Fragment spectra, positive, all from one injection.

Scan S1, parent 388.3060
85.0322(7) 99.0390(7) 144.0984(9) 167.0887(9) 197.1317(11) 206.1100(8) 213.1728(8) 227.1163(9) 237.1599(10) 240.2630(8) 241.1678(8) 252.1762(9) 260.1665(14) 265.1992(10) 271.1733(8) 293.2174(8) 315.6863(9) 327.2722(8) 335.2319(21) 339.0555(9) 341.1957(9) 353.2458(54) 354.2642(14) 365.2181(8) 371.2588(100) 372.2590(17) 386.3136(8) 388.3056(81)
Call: Tentative composition C21H42NO5+. This scan alone may not settle the call. Some main peaks are unassigned, so the spectrum may be mixed. tR 4.5 min.

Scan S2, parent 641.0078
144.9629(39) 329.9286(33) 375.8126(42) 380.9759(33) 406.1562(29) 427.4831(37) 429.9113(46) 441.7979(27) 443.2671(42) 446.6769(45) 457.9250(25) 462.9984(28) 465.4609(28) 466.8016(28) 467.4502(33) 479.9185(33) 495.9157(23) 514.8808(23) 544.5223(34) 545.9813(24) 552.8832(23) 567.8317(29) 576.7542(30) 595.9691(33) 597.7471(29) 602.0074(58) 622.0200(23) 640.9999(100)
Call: Reads as inorganic or metal-containing ion. tR 1.7 min.

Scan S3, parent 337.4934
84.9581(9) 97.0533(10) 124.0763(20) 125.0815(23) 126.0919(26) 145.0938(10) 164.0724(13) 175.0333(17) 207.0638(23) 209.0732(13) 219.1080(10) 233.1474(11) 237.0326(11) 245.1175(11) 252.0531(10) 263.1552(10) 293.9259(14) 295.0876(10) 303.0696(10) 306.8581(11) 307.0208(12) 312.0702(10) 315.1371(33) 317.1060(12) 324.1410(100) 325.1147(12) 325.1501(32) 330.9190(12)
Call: Small ions: 126.0919 C7H12NO+, 124.0763 C7H10NO+. tR 3.6 min.

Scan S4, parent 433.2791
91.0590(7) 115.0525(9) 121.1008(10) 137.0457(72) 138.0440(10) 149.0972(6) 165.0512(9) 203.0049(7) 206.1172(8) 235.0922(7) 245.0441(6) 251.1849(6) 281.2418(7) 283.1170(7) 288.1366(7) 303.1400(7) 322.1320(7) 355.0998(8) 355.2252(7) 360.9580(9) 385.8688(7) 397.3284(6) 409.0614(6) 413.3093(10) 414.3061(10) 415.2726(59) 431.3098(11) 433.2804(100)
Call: Small ions: 121.1008 C9H13+. tR 4.8 min.

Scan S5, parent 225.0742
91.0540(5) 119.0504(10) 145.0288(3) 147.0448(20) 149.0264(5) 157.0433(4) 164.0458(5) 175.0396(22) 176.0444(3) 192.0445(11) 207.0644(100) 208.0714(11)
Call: Mass differences fit H2O to 207.0644. Small ions: 91.0540 C7H7+. tR 2.7 min.

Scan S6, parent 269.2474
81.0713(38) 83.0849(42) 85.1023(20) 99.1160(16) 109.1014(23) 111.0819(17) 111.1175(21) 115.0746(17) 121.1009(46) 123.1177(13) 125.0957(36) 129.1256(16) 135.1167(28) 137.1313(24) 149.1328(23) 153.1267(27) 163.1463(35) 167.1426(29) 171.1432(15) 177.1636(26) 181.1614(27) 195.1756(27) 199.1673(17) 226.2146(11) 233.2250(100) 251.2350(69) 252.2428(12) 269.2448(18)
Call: The ion is C17H33O2+. tR 6.0 min.

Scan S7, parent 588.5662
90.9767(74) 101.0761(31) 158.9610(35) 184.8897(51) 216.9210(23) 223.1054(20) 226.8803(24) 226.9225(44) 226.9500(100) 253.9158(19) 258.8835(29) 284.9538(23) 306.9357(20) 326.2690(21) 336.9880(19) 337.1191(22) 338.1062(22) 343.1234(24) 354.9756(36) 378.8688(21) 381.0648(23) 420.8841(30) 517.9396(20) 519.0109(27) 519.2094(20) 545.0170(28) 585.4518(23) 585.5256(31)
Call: Reads as inorganic or metal-containing ion. tR 9.7 min.

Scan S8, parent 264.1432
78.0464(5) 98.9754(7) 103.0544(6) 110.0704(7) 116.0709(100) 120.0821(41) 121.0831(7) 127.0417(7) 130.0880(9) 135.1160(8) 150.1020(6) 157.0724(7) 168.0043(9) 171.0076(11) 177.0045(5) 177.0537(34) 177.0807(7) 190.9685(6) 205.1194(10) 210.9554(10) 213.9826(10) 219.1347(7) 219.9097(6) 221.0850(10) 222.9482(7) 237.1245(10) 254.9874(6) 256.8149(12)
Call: Small ions: 116.0709 C5H10NO2+, 103.0544 C8H7+. tR 2.1 min.

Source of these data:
Organism or sample type: Homo sapiens
MS platform: impact
Study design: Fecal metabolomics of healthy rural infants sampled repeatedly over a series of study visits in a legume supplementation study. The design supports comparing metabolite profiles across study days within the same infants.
Sample: material: feces; time: day 2; clinical group: healthy; extract: ethanol-water (9:1); method: C18 reverse phase, ESI positive, Maxis Impact HD
Title: Malawi Legume Study
Accession: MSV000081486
